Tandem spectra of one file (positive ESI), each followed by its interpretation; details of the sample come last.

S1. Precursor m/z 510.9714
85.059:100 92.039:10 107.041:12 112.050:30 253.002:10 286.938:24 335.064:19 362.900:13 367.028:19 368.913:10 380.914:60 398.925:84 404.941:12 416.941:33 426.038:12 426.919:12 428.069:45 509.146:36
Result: Likely inorganic or metal-containing ion. Elutes at 3.7 min.

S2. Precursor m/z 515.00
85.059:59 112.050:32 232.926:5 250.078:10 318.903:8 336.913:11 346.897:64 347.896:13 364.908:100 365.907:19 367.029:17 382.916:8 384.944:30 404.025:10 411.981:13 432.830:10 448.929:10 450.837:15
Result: Likely inorganic or metal-containing ion. Elutes at 3.7 min.

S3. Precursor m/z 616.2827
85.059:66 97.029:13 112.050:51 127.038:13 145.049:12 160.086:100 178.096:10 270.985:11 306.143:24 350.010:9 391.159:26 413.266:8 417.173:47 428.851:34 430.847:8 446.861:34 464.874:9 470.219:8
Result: Small ions: 112.050 C4H6N3O+, 97.029 C5H5O2+. No formula scored well. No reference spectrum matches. Elutes at 3.8 min.

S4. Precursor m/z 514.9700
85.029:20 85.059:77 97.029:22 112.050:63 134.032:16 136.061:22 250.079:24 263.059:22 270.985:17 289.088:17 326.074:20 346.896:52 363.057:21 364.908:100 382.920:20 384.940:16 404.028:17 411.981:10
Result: Small ions: 112.050 C4H6N3O+, 97.029 C5H5O2+, 85.029 C4H5O2+. No formula scored well. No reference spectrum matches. Elutes at 3.8 min.

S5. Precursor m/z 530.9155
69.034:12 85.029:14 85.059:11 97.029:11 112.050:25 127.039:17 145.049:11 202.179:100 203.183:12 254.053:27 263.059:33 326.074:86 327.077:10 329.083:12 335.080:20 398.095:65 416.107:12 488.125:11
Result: Likely inorganic or metal-containing ion. A better scan would help confirm this. Elutes at 3.8 min.

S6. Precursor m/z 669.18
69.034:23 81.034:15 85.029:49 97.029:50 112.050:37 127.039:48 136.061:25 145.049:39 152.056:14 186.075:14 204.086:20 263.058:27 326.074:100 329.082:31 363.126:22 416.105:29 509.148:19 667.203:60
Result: Small ions: 112.050 C4H6N3O+, 97.029 C5H5O2+, 85.029 C4H5O2+, 81.034 C5H5O+, 69.034 C4H5O+. No formula scored well. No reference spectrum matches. Elutes at 3.8 min.

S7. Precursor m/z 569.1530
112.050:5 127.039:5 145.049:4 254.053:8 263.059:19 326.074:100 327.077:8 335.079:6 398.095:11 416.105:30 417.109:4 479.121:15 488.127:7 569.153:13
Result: Small ions: 112.050 C4H6N3O+. No formula scored well. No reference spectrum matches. Elutes at 3.8 min.

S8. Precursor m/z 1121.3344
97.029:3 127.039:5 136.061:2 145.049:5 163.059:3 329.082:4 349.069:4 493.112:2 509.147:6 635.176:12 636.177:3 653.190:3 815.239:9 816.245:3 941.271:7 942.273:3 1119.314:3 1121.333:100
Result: Small ions: 97.029 C5H5O2+. No formula scored well. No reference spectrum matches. Elutes at 3.8 min.

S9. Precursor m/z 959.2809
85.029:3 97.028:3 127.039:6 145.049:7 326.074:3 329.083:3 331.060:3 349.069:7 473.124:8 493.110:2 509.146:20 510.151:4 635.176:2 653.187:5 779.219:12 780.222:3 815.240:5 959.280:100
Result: Small ions: 97.028 C5H5O2+, 85.029 C4H5O2+. No formula scored well. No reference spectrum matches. Elutes at 3.8 min.

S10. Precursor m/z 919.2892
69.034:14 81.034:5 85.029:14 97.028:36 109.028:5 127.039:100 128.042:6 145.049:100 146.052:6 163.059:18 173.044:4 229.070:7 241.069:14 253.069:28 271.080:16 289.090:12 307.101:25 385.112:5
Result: Small ions: 85.029 C4H5O2+, 81.034 C5H5O+, 69.034 C4H5O+. No formula scored well. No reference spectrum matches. Elutes at 3.8 min.

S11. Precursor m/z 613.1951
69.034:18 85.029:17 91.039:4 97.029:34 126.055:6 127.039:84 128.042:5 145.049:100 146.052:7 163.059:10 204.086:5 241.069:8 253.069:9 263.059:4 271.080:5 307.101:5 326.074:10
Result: Small ions: 97.029 C5H5O2+, 85.029 C4H5O2+, 69.034 C4H5O+. No formula scored well. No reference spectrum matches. Elutes at 3.8 min.

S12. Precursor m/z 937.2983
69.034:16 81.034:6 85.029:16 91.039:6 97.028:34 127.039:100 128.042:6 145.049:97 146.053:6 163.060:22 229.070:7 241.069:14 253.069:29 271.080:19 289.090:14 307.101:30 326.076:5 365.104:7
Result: Small ions: 91.039 C3H7O3+, 85.029 C4H5O2+, 81.034 C5H5O+, 69.034 C4H5O+. No formula scored well. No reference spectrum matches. Elutes at 3.8 min.

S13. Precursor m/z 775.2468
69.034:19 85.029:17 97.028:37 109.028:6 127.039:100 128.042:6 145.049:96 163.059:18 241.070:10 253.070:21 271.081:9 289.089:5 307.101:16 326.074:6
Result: Small ions: 85.029 C4H5O2+, 69.034 C4H5O+. No formula scored well. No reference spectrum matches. Elutes at 3.9 min.

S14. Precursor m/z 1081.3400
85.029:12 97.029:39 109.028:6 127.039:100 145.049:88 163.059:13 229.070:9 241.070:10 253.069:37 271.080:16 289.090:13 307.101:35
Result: Small ions: 97.029 C5H5O2+, 85.029 C4H5O2+. No formula scored well. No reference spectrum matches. Elutes at 3.9 min.

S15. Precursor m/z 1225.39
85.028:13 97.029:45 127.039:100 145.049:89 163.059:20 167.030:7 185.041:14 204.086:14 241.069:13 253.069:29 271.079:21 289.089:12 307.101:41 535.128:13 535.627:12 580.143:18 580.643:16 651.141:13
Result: Small ions: 97.029 C5H5O2+, 85.028 C4H5O2+. No formula scored well. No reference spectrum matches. Elutes at 3.9 min.

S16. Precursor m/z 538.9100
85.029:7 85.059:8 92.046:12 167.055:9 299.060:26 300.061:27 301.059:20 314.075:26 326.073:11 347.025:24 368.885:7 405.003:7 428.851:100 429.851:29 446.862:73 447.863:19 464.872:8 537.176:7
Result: Likely inorganic or metal-containing ion. A better scan would help confirm this. Elutes at 4.0 min.

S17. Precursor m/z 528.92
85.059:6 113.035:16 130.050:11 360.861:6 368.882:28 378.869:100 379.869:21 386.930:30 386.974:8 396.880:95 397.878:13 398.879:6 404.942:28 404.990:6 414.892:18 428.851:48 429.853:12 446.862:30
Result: Likely inorganic or metal-containing ion. Elutes at 4.1 min.

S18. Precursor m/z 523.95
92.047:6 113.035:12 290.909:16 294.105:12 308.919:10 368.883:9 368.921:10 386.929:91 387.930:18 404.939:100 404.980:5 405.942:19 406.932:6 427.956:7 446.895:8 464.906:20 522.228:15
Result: Likely inorganic or metal-containing ion. Elutes at 4.1 min.

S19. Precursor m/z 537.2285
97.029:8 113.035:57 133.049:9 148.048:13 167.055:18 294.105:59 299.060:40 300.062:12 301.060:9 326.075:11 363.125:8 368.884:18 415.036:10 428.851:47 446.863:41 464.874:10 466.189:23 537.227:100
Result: Small ions: 113.035 C4H5N2O2+, 97.029 C5H5O2+. No formula scored well. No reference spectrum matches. Elutes at 4.1 min.

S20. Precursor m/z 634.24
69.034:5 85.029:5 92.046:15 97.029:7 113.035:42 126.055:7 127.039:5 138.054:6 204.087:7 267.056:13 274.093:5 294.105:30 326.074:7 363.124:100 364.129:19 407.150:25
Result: Small ions: 113.035 C4H5N2O2+, 97.029 C5H5O2+. No formula scored well. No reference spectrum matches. Elutes at 4.1 min.

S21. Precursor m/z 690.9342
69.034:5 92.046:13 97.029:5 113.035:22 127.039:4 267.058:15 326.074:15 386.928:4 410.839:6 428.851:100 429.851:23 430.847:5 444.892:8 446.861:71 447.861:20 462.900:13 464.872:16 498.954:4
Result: Small ions: 113.035 C4H5N2O2+, 97.029 C5H5O2+, 69.034 C4H5O+. No formula scored well. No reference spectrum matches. Elutes at 4.1 min.

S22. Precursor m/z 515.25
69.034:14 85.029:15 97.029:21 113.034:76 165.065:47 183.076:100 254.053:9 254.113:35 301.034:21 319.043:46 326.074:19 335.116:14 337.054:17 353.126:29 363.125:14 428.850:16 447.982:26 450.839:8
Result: Small ions: 113.034 C4H5N2O2+, 97.029 C5H5O2+, 85.029 C4H5O2+, 69.034 C4H5O+. No formula scored well. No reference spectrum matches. Elutes at 4.1 min.

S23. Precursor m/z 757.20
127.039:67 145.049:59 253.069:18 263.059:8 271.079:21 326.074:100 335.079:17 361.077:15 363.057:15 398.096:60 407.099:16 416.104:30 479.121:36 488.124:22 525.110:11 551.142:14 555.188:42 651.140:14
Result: No formula scored well. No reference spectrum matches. Elutes at 4.2 min.

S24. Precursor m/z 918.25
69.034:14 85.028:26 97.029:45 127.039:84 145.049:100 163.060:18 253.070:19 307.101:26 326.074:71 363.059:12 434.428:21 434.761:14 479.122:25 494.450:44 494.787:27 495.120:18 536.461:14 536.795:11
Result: Small ions: 97.029 C5H5O2+, 85.028 C4H5O2+, 69.034 C4H5O+. No formula scored well. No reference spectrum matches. Elutes at 4.2 min.

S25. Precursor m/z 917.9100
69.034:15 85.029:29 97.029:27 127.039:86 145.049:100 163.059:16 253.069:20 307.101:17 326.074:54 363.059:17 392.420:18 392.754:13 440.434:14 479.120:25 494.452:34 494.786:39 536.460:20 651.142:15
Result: Small ions: 97.029 C5H5O2+, 85.029 C4H5O2+, 69.034 C4H5O+. No formula scored well. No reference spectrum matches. Elutes at 4.2 min.

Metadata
Species: Nostoc punctiforme
MS platform: Q Exactive
Study design: Nostoc punctiforme wild type and a pks2 knockout mutant were grown on nitrogen-replete (BG11) and nitrogen-free (BG110) agar. Colonies and surrounding agar were extracted to compare metabolite profiles between mutant and wild type.
Preparation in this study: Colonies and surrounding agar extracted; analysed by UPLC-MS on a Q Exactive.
Extract: agar surrounding colonies
Strain: ATCC 29133 (PCC 73102)
Genotype: pks2 knockout
Project: Nostoc punctiforme ATCC 29133
